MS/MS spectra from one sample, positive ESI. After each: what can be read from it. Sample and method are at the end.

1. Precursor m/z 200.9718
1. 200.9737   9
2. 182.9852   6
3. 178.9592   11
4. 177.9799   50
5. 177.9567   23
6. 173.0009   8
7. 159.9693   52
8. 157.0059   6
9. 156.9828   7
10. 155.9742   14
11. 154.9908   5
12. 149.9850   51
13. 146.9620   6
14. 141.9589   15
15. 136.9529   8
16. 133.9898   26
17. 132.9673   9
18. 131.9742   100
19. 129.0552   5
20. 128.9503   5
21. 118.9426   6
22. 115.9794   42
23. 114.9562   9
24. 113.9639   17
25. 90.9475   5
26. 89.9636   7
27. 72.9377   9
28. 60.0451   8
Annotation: Reads as inorganic or metal-containing ion. The spectrum may be mixed. RT = 18.4 min CE 30.

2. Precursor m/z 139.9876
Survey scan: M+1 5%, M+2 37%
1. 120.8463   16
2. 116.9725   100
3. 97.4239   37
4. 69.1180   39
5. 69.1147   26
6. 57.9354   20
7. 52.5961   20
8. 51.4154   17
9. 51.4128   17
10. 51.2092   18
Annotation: Reads as inorganic or metal-containing ion. This scan alone may not settle the call. RT = 18.3 min CE 30.

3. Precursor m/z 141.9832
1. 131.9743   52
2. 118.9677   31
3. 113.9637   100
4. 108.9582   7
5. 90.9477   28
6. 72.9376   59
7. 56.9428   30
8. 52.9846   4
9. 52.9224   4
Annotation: Reads as inorganic or metal-containing ion. The spectrum may be mixed. RT = 18.3 min CE 30.

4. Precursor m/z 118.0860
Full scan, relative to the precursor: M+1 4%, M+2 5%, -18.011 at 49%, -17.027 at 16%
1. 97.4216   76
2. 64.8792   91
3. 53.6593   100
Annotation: Ion formula C5H12NO2+; adduct and structure open. This scan alone may not settle the call. Some main peaks are unassigned, so the spectrum may be mixed. RT = 18.3 min CE 30.

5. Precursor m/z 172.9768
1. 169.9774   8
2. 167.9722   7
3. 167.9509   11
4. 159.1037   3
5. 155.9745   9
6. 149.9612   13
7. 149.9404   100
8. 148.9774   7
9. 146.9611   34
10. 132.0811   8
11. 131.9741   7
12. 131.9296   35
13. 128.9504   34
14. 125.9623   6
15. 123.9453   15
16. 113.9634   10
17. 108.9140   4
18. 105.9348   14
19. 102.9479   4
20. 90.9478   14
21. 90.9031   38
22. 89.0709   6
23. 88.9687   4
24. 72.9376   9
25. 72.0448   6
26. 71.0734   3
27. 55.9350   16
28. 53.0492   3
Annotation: Reads as inorganic or metal-containing ion. The spectrum may be mixed. RT = 18.3 min CE 30.

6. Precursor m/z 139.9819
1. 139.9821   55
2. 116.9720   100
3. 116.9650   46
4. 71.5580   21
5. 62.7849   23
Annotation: Reads as inorganic or metal-containing ion. This scan alone may not settle the call. The spectrum may be mixed. RT = 18.4 min CE 30.

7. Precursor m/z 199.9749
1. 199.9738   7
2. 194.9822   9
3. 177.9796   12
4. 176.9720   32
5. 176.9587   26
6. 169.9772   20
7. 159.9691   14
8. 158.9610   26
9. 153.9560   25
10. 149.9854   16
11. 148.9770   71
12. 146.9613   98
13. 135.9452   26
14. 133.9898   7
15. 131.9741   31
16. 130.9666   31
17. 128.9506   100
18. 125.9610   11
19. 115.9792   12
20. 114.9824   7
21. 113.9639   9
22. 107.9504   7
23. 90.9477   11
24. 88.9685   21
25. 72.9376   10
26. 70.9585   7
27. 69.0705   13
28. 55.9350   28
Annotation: Reads as inorganic or metal-containing ion. The spectrum may be mixed. RT = 18.2 min CE 30.

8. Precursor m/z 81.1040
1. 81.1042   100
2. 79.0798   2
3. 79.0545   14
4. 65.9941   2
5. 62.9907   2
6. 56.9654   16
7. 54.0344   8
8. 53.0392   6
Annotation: No confident formula. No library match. The spectrum may be mixed. RT = 18.3 min CE 30.

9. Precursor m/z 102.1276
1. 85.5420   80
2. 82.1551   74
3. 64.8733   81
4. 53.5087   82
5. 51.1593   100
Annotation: Tentative composition C6H16N+. This scan alone may not settle the call. Some main peaks are unassigned, so the spectrum may be mixed. The spectrum may be mixed. RT = 18.4 min CE 30.

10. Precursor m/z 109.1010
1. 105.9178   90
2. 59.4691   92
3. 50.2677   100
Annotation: Ion formula C8H13+; adduct and structure open. Possibly formed in the source. Some main peaks are unassigned, so the spectrum may be mixed. The spectrum may be mixed. RT = 18.3 min CE 30.

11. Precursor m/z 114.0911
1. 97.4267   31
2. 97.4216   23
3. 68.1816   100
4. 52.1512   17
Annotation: Tentative composition C6H12NO+. This ion alone may not settle the call. Some main peaks are unassigned, so the spectrum may be mixed. The spectrum may be mixed. RT = 18.4 min CE 30.

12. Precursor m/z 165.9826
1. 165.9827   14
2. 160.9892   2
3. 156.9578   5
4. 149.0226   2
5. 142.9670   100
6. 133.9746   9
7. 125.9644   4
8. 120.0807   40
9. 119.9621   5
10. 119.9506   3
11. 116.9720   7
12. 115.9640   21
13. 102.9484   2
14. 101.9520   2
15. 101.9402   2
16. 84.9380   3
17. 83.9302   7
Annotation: Reads as inorganic or metal-containing ion. The spectrum may be mixed. RT = 18.2 min CE 30.

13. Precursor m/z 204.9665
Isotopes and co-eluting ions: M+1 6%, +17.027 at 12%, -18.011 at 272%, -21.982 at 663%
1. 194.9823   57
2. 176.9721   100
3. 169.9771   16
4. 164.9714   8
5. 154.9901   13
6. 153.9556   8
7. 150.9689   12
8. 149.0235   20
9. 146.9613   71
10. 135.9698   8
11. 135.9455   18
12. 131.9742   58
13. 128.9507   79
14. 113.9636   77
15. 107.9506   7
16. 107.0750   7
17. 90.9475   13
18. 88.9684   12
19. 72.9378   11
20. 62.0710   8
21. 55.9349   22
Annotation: Reads as inorganic or metal-containing ion. RT = 18.2 min CE 30.

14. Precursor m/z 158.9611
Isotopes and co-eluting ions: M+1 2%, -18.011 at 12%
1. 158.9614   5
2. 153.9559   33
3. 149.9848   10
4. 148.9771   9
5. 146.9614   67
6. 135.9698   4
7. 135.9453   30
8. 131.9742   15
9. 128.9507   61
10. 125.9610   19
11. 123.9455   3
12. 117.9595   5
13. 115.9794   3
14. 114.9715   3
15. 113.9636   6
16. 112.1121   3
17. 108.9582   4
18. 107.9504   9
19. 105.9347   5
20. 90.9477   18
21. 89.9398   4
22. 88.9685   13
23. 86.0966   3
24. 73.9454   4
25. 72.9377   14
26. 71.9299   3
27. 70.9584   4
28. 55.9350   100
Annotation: Reads as inorganic or metal-containing ion. RT = 18.3 min CE 30.

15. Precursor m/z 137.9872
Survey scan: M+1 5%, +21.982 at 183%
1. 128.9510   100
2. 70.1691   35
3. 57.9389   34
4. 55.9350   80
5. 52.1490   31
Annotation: Reads as inorganic or metal-containing ion. This scan alone may not settle the call. RT = 18.4 min CE 30.

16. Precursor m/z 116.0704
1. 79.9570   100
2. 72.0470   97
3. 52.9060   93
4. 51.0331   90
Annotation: Tentative composition C5H10NO2+. Some main peaks are unassigned, so the spectrum may be mixed. The spectrum may be mixed. RT = 18.2 min CE 30.

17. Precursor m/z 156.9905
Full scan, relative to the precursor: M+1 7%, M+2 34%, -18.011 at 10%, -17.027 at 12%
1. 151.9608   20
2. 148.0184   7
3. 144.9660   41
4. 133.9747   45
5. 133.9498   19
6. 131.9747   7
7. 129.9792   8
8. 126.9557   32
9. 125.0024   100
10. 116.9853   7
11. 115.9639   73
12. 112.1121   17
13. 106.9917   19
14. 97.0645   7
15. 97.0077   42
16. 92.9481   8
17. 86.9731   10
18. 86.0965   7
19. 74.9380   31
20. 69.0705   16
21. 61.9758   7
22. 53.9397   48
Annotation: Reads as inorganic or metal-containing ion. RT = 18.4 min CE 30.

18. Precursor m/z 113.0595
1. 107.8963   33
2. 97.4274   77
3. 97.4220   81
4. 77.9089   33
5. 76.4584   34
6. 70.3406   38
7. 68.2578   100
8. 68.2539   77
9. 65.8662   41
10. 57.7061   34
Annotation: Tentative composition C6H9O2+. This scan alone may not settle the call. Some main peaks are unassigned, so the spectrum may be mixed. The spectrum may be mixed. RT = 18.3 min CE 30.

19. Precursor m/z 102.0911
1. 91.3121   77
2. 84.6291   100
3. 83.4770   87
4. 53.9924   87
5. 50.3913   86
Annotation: Tentative composition C5H12NO+. This scan alone may not settle the call. Some main peaks are unassigned, so the spectrum may be mixed. The spectrum may be mixed. RT = 18.3 min CE 30.

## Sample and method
Instrument: Thermo Scientific Q Exactive Plus
